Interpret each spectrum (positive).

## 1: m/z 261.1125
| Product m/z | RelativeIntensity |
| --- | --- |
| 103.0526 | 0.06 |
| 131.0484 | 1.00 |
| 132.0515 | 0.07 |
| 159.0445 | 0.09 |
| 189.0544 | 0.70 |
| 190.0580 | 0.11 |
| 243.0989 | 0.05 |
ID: [M+H]+ of C15H16O4; a weak lead is Isomeranzin, COc1ccc2ccc(=O)oc2c1CC(=O)C(C)C or something close to it. Likely class: Coumarins and derivatives. (p = 0.56). Eluted at 4.8 min.
Ranked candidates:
- Meranzin, COc1ccc2ccc(=O)oc2c1CC(O)C(C)(C)O as [M+H-H2O]+ (13%)
- Isomeranzin, COc1ccc2ccc(=O)oc2c1CC(=O)C(C)C as [M+H]+ (9%)
- Meranzin, COc1ccc2ccc(=O)oc2c1CC1OC1(C)C as [M+H]+ (8%)
- other (70%)
Peak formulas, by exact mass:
- 131.0484: C9H7O+ (loss of C6H10O3)
- 159.0445: C10H7O2+ (loss of C5H10O2)
- 189.0544: C11H9O3+ (loss of C4H8O)

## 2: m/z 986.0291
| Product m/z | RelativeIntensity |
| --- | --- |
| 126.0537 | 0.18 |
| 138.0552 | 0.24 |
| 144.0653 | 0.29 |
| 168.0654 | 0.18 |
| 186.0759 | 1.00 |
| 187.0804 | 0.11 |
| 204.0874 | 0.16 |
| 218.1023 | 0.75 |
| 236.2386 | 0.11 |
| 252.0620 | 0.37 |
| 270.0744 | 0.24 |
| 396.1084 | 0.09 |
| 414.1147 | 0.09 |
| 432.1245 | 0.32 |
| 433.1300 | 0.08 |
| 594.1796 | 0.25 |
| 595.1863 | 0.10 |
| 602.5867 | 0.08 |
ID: Small ions: 168.0654 C8H10NO3+, 144.0653 C6H10NO3+, 138.0552 C7H8NO2+. Formula: undetermined. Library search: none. Eluted at 8.6 min.

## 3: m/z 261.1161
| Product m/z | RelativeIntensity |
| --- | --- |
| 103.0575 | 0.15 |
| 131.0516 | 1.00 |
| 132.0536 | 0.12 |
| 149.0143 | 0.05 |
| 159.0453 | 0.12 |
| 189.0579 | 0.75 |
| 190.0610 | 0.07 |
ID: Tentative formulas, best first: C12H21O4S+ (66% of fragment height). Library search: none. Eluted at 14.0 min.

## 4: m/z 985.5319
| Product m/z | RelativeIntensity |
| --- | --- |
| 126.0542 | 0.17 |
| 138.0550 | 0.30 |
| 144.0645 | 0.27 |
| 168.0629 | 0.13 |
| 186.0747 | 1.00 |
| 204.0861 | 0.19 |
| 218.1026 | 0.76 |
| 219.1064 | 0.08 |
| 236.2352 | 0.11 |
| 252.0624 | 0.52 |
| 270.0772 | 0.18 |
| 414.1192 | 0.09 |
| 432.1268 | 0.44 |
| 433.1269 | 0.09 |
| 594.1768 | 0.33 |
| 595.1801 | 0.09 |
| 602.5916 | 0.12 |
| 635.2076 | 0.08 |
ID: Small ions: 144.0645 C6H10NO3+, 138.0550 C7H8NO2+. Formula: undetermined. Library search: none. Eluted at 8.6 min.

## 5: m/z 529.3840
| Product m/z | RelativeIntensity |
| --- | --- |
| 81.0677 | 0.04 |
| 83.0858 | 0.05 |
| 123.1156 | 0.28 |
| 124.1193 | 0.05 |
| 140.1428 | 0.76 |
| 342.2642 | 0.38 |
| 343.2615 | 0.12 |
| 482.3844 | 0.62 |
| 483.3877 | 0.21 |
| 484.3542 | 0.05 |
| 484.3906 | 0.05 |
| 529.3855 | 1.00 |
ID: Tentative composition C28H53N2O7+. (p = 0.58). Eluted at 5.8 min.
Peak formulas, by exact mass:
- 83.0858: C6H11+
- 123.1156: C9H15+
- 140.1428: C9H18N+
- 342.2642: C19H36NO4+ (loss of C9H17NO3)
- 529.3855: C28H53N2O7+ precursor

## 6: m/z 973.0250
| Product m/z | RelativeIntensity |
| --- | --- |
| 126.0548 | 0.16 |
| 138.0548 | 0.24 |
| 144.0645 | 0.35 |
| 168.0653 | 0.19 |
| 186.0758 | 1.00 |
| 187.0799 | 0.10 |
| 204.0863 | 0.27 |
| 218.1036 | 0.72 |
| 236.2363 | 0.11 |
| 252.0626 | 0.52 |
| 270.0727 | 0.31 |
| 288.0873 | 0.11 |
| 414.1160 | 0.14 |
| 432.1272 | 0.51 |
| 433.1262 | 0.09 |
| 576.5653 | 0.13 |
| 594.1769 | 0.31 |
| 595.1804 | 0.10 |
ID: Small ions: 168.0653 C8H10NO3+, 144.0645 C6H10NO3+, 138.0548 C7H8NO2+, 126.0548 C6H8NO2+. Formula: undetermined. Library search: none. Eluted at 8.3 min.

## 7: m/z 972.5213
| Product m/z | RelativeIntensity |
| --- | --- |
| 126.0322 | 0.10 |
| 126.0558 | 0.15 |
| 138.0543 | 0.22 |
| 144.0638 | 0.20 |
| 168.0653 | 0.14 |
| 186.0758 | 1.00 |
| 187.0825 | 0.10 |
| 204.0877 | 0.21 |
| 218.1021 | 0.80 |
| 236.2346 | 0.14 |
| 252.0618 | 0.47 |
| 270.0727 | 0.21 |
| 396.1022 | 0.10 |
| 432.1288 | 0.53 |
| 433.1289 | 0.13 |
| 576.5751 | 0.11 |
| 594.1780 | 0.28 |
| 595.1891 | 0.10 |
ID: Small ions: 168.0653 C8H10NO3+, 138.0543 C7H8NO2+. Formula: undetermined. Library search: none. Eluted at 8.2 min.

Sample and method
Instrument: maXis
Run type: blank
Method: C18 RP-UHPLC, positive polarity, maXis Impact
Dataset: GFOP - Food - Plate9 complex
